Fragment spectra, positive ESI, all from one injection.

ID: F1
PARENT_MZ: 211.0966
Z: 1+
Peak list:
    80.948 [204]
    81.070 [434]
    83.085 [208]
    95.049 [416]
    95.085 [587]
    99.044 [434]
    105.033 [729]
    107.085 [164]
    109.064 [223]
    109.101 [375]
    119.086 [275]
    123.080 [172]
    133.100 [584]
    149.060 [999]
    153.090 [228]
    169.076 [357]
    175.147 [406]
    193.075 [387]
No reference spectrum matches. No confident formula. Low-mass fragments fit 119.086 C9H11+, 109.101 C8H13+, 107.085 C8H11+, 95.085 C7H11+, 83.085 C6H11+, 81.070 C6H9+. It comes off at 607 s.

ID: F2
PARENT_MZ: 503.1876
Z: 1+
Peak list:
    92.050 [62] C6H6N+
    108.044 [148] C6H6NO+
    130.017 [42] C4H5ClN3+
    156.011 [901] C6H6NO2S+
    163.112 [88] C11H15O+
    203.143 [58] C14H19O+
    219.175 [745] C15H23O+
    285.020 [999] C10H10ClN4O2S+
Tentative composition C25H32ClN4O3S+. Class: Benzene and substituted derivatives. It comes off at 680 s.
Structure candidates for C25H31ClN4O3S [M+H]+, most likely first: 0.14 CC(C)(C)c1cc(CNc2ccc(S(=O)(=O)Nc3ccc(Cl)nn3)cc2)cc(C(C)(C)C)c1O (in silico); 0.86 none of these

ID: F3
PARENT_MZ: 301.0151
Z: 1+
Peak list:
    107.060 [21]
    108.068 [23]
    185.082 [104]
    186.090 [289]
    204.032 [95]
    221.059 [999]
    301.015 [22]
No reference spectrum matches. Candidate ion formulas, none certain: C10H10ClN4O3S+ (96% of fragment height). Mass differences fit SO3 to 221.059. It comes off at 609 s.

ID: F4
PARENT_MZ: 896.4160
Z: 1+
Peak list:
    87.044 [123] C4H7O2+
    155.070 [999] C8H11O3+
    173.081 [96] C8H13O4+
    191.090 [27]
    241.107 [155] C12H17O5+
    259.117 [130] C12H19O6+
    277.127 [30]
    327.143 [46] C16H23O7+
    345.155 [121] C16H25O8+
    431.192 [51] C20H31O10+
Likely CC(O)CC(=O)OC(C)CC(=O)OC(C)CC(=O)OC(C)CC(=O)OC(C)CC(=O)OC(C)CC(=O)OC(C)CC(=O)OC(C)CC(=O)OC(C)CC(=O)OC(C)CC(=O)O (C40H62O21, [M+NH4]+). Class: Carboxylic acids and derivatives. It comes off at 632 s.
Structure candidates for C40H62O21 [M+NH4]+, most likely first: 0.72 CC(O)CC(=O)OC(C)CC(=O)OC(C)CC(=O)OC(C)CC(=O)OC(C)CC(=O)OC(C)CC(=O)OC(C)CC(=O)OC(C)CC(=O)OC(C)CC(=O)OC(C)CC(=O)O; 0.28 none of these

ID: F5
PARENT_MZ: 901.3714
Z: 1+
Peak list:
    86.890 [60]
    172.025 [53]
    195.063 [468] C8H12NaO4+
    281.099 [559] C12H18NaO6+
    367.136 [457] C16H24NaO8+
    453.172 [108] C20H30NaO10+
    513.060 [54]
    539.213 [85] C26H35O12+
    546.717 [58]
    757.461 [64]
    758.513 [63]
    797.327 [68]
    901.371 [999] C40H62NaO21+ (precursor)
Likely CC(O)CC(=O)OC(C)CC(=O)OC(C)CC(=O)OC(C)CC(=O)OC(C)CC(=O)OC(C)CC(=O)OC(C)CC(=O)OC(C)CC(=O)OC(C)CC(=O)OC(C)CC(=O)O (C40H62O21, [M+Na]+). Class: Carboxylic acids and derivatives. It comes off at 633 s.
Structure candidates for C40H62O21 [M+Na]+, most likely first: 0.73 CC(O)CC(=O)OC(C)CC(=O)OC(C)CC(=O)OC(C)CC(=O)OC(C)CC(=O)OC(C)CC(=O)OC(C)CC(=O)OC(C)CC(=O)OC(C)CC(=O)OC(C)CC(=O)O; 0.27 none of these

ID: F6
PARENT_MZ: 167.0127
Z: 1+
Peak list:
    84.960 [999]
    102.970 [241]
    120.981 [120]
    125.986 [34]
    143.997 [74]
Likely inorganic or metal-containing ion. It comes off at 604 s.

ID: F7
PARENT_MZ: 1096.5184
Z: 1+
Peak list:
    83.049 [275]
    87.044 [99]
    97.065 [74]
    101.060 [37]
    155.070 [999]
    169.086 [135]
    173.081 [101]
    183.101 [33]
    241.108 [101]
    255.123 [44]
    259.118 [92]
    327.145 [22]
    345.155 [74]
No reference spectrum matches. No confident formula. Low-mass fragments fit 155.070 C8H11O3+, 97.065 C6H9O+, 87.044 C4H7O2+, 83.049 C5H7O+. It comes off at 675 s.

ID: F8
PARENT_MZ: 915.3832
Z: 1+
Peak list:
    195.063 [511] C8H12NaO4+
    209.079 [147] C9H14NaO4+
    213.074 [79] C8H14NaO5+
    227.088 [49] C9H16NaO5+
    281.099 [777] C12H18NaO6+
    295.115 [287] C13H20NaO6+
    299.111 [66]
    367.136 [343] C16H24NaO8+
    381.152 [177] C17H26NaO8+
    399.165 [58] C19H27O9+
    453.174 [207]
    467.190 [134]
    485.200 [48]
    539.212 [67]
    553.227 [93]
    571.239 [48] C27H39O13+
    639.261 [54] C29H44NaO14+
    915.384 [999] C41H64NaO21+ (precursor)
Tentative composition C41H64NaO21+. It comes off at 643 s.

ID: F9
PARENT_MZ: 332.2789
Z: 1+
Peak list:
    81.070 [34]
    83.086 [158] C6H11+
    93.070 [116] C7H9+
    95.086 [404] C7H11+
    97.065 [95] C6H9O+
    107.070 [38]
    107.086 [266] C8H11+
    109.101 [264] C8H13+
    119.085 [53] C9H11+
    121.101 [228] C9H13+
    123.117 [35]
    125.096 [48] C8H13O+
    135.117 [999] C10H15+
    149.060 [271]
    149.132 [118] C11H17+
    153.127 [244] C10H17O+
    191.179 [403]
    209.190 [72]
Likely formula C18H34O4 ([M+NH4]+, ion C18H38NO4+). It comes off at 631 s.
Structure candidates for C18H34O4 [M+NH4]+, most likely first: 0.29 CC(C)CC(C)(C#CC(C)(CC(C)C)OCCO)OCCO; 0.71 none of these

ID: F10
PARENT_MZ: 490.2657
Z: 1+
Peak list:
    83.049 [999] C5H7O+
    87.044 [48] C4H7O2+
    97.065 [250] C6H9O+
    101.060 [132] C5H9O2+
    115.075 [44] C6H11O2+
    155.070 [102] C8H11O3+
    169.086 [185] C9H13O3+
    183.102 [103] C10H15O3+
    187.096 [36]
Likely formula C23H36O10 ([M+NH4]+, ion C23H40NO10+). It comes off at 655 s.

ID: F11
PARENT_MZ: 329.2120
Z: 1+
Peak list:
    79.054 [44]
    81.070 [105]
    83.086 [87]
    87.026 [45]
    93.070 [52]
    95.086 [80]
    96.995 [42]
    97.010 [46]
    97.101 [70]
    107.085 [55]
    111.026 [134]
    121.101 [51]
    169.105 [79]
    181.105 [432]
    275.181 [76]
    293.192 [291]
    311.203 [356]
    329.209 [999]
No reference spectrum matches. No confident formula. Mass differences fit H2O to 311.203, 3 H2O to 275.181. Low-mass fragments fit 121.101 C9H13+, 107.085 C8H11+, 97.101 C7H13+, 95.086 C7H11+, 93.070 C7H9+, 83.086 C6H11+, 81.070 C6H9+, 79.054 C6H7+. It comes off at 649 s.

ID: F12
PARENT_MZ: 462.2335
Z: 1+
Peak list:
    83.049 [999] C5H7O+
    87.044 [47] C4H7O2+
    101.060 [28]
    155.070 [513] C8H11O3+
    169.086 [203] C9H13O3+
    173.081 [34]
    259.118 [34]
Tentative composition C21H36NO10+. It comes off at 624 s.

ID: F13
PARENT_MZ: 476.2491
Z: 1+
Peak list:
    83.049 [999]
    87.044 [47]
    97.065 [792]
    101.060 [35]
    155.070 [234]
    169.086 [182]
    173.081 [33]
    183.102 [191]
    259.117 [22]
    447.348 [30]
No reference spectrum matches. Candidate ion formulas, none certain: C22H38NO10+ (96% of fragment height). If right, neutral C22H34O10, [M+NH4]+. Assuming C22H38NO10+: main product ions: 183.102 C10H15O3+, 169.086 C9H13O3+, 155.070 C8H11O3+, 97.065 C6H9O+, 87.044 C4H7O2+, 83.049 C5H7O+. It comes off at 643 s.

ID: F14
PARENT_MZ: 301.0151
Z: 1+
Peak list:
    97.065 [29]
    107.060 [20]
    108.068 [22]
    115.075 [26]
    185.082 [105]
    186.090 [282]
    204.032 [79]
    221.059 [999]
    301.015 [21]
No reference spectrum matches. Candidate ion formulas, none certain: C10H10ClN4O3S+ (94% of fragment height). Mass differences fit SO3 to 221.059. It comes off at 615 s.

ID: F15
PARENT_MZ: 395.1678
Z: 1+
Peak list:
    109.026 [17]
    195.063 [215] C8H12NaO4+
    209.078 [249] C9H14NaO4+
    223.094 [226] C10H16NaO4+
    281.099 [112] C12H18NaO6+
    295.115 [126] C13H20NaO6+
    309.130 [543] C14H22NaO6+
    395.168 [999] C18H28NaO8+ (precursor)
Likely formula C18H28O8 ([M+Na]+, ion C18H28NaO8+). Class: Carboxylic acids and derivatives. It comes off at 620 s.
Structure candidates for C18H28O8 [M+Na]+, most likely first: 0.15 CC1CCCC(=O)OC(C)CC(=O)OC(C)CC(=O)OC(C)CC(=O)O1 (in silico); 0.85 none of these

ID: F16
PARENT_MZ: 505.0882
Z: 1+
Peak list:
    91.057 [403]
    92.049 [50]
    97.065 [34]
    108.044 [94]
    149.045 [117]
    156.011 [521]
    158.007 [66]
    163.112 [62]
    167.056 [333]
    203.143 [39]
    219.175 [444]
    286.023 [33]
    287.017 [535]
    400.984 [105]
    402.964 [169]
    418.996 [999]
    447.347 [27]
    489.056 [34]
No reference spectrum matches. No confident formula. Low-mass fragments fit 163.112 C11H15O+, 108.044 C6H6NO+, 92.049 C6H6N+. It comes off at 679 s.

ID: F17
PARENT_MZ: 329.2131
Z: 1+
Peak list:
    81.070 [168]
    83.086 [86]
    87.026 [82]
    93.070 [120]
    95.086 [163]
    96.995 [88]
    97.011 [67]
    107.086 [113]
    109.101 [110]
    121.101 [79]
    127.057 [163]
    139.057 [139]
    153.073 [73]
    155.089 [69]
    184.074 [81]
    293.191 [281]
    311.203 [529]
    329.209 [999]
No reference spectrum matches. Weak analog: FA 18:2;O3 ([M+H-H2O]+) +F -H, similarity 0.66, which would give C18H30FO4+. No confident formula. Mass differences fit H2O to 311.203. Low-mass fragments fit 121.101 C9H13+, 109.101 C8H13+, 107.086 C8H11+, 95.086 C7H11+, 93.070 C7H9+, 83.086 C6H11+, 81.070 C6H9+. It comes off at 641 s.

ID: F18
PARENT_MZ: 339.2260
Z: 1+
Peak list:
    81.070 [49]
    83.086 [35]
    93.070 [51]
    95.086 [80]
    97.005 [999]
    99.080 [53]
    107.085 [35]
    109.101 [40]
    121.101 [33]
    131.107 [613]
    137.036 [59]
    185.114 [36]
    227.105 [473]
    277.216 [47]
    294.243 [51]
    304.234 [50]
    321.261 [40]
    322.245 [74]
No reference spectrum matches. No confident formula. Low-mass fragments fit 131.107 C7H15O2+, 95.086 C7H11+, 93.070 C7H9+. It comes off at 676 s.

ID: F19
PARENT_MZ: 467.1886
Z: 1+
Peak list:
    195.063 [308] C8H12NaO4+
    209.079 [141] C9H14NaO4+
    281.099 [464] C12H18NaO6+
    295.114 [380] C13H20NaO6+
    367.136 [223] C16H24NaO8+
    381.106 [12]
    381.152 [227] C17H26NaO8+
    467.188 [999] C21H32NaO10+ (precursor)
Likely formula C21H32O10 ([M+Na]+, ion C21H32NaO10+). It comes off at 624 s.
Structure candidates for C21H32O10 [M+Na]+, most likely first: 0.19 CC1CCC(=O)OC(C)CC(=O)OC(C)CC(=O)OC(C)CC(=O)OC(C)CC(=O)O1 (in silico); 0.81 none of these

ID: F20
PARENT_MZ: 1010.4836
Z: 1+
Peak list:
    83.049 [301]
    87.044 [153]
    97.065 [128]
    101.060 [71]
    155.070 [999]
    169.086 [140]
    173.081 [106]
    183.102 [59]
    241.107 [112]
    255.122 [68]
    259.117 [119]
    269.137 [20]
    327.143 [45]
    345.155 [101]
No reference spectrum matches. No confident formula. Low-mass fragments fit 155.070 C8H11O3+, 101.060 C5H9O2+, 97.065 C6H9O+, 87.044 C4H7O2+, 83.049 C5H7O+. It comes off at 667 s.

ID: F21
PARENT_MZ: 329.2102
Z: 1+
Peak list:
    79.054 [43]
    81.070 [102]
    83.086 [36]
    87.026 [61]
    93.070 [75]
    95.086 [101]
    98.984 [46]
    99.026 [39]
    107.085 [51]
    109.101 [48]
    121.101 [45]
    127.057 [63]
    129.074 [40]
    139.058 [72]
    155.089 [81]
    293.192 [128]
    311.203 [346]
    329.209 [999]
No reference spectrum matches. No confident formula. Low-mass fragments fit 121.101 C9H13+, 109.101 C8H13+, 107.085 C8H11+, 95.086 C7H11+, 93.070 C7H9+, 83.086 C6H11+, 81.070 C6H9+, 79.054 C6H7+. It comes off at 639 s.

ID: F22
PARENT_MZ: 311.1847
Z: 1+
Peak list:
    111.044 [41] C6H7O2+
    153.055 [85] C8H9O3+
    181.049 [47] C9H9O4+
    181.122 [35]
    191.106 [46] C12H15O2+
    209.117 [999] C12H17O3+
    237.112 [833] C13H17O4+
    255.122 [167] C13H19O5+
    293.175 [83] C17H25O4+
    311.184 [67] C17H27O5+ (precursor)
Likely formula C17H26O5 ([M+H]+, ion C17H27O5+). It comes off at 619 s.

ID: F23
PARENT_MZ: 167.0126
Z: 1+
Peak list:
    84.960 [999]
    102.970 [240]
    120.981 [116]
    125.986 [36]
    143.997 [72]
Likely inorganic or metal-containing ion. It comes off at 611 s.

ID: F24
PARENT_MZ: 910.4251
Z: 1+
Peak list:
    83.049 [178] C5H7O+
    87.044 [104] C4H7O2+
    155.070 [999] C8H11O3+
    169.086 [101] C9H13O3+
    173.081 [108] C8H13O4+
    191.092 [29]
    241.107 [147] C12H17O5+
    255.122 [46] C13H19O5+
    259.117 [150] C12H19O6+
    327.144 [32]
    345.154 [115] C16H25O8+
    431.191 [45] C20H31O10+
Tentative composition C41H68NO21+. It comes off at 646 s.

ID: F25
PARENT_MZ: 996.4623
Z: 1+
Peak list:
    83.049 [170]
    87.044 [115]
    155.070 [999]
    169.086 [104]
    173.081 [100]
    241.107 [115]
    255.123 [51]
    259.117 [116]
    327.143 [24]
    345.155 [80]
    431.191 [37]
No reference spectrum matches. No confident formula. Low-mass fragments fit 155.070 C8H11O3+, 87.044 C4H7O2+, 83.049 C5H7O+. It comes off at 656 s.
